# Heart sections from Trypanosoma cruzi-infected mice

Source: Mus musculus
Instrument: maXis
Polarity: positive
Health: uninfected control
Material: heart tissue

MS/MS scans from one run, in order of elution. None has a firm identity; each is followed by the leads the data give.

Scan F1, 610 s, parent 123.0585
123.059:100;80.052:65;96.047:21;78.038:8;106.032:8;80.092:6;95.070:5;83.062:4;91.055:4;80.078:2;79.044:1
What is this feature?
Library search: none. No formula scored well. Neutral losses: NH3 to 106.032, HCN to 96.047, HNCO to 80.052, CH3NO to 78.038.

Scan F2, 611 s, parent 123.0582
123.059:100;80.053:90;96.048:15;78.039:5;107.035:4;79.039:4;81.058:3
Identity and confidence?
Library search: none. No formula scored well. Neutral losses: HCN to 96.048, HNCO to 80.053.

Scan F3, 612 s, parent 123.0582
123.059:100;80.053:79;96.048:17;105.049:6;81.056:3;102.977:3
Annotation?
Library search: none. No formula scored well. Neutral losses: HCN to 96.048, HNCO to 80.053.

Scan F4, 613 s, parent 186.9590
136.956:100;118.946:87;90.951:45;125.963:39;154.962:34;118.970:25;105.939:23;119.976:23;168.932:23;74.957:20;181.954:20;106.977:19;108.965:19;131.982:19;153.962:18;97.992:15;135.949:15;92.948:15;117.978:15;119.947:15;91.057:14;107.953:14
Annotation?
Likely inorganic or metal-containing ion.

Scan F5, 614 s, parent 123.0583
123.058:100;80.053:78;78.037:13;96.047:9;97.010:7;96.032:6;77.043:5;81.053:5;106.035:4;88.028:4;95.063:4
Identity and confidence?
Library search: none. No formula scored well. Neutral losses: HCN to 96.047, HNCO to 80.053, CH3NO to 78.037.

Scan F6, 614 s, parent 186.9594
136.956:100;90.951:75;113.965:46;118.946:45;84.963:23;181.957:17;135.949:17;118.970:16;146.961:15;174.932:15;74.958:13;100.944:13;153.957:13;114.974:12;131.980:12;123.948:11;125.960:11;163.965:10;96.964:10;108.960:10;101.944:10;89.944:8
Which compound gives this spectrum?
Likely inorganic or metal-containing ion.

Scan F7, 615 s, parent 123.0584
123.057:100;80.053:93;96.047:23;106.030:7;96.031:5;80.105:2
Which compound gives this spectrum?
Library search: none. No formula scored well. Neutral losses: HCN to 96.047, HNCO to 80.053.

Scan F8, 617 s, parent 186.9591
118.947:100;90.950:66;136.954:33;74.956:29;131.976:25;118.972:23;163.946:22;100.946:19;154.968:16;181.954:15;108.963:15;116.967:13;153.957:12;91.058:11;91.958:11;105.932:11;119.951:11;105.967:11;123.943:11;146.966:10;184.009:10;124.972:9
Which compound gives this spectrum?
Likely inorganic or metal-containing ion. This scan alone may not settle the call.

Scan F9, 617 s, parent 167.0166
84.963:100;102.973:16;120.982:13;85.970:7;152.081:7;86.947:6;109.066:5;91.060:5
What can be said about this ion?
Likely inorganic or metal-containing ion.

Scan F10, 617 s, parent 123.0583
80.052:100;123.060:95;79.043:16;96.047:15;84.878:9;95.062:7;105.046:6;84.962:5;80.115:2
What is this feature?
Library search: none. No formula scored well. Neutral losses: HCN to 96.047, HNCO to 80.052.

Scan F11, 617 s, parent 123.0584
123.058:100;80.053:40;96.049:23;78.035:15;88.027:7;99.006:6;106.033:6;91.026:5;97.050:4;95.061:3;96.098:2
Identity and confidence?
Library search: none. No formula scored well. Neutral losses: NH3 to 106.033, HNCO to 80.053.

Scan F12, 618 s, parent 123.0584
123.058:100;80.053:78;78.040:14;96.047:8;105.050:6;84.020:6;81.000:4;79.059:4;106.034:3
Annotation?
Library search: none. No formula scored well. Neutral losses: HCN to 96.047, HNCO to 80.053.

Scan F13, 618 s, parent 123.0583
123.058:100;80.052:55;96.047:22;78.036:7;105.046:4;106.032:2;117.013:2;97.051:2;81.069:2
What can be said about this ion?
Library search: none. No formula scored well. Neutral losses: HCN to 96.047, HNCO to 80.052, CH3NO to 78.036.

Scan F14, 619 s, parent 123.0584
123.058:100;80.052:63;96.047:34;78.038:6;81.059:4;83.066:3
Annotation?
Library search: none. No formula scored well. Neutral losses: HCN to 96.047, HNCO to 80.052.

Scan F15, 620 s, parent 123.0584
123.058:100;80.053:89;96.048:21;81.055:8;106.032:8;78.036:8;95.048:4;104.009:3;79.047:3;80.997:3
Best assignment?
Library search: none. No formula scored well. Neutral losses: HCN to 96.048, HNCO to 80.053.

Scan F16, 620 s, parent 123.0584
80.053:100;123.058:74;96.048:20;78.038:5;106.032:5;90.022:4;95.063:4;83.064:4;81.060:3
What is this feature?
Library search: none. No formula scored well. Neutral losses: HCN to 96.048, HNCO to 80.053.

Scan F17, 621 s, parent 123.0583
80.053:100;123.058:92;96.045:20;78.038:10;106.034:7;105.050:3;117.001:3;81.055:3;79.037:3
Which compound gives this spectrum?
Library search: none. No formula scored well. Neutral losses: HNCO to 80.053, CH3NO to 78.038.

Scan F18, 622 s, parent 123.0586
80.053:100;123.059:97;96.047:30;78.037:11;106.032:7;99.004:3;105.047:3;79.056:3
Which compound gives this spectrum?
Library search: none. No formula scored well. Neutral losses: HCN to 96.047, HNCO to 80.053, CH3NO to 78.037.

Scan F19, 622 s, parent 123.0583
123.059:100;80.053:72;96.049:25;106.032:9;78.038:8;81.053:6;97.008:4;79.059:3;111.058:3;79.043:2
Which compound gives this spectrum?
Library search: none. No formula scored well. Neutral losses: NH3 to 106.032, HNCO to 80.053, CH3NO to 78.038.

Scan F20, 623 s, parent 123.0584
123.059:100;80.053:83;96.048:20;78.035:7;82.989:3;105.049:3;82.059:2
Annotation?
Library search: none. No formula scored well. Neutral losses: HCN to 96.048, HNCO to 80.053.

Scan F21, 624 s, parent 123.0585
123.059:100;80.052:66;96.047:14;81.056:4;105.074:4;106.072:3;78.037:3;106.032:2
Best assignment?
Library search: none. No formula scored well. Neutral losses: HCN to 96.047, HNCO to 80.052.

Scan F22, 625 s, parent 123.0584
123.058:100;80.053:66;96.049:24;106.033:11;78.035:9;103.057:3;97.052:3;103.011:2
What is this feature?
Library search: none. No formula scored well. Neutral losses: NH3 to 106.033, HNCO to 80.053.
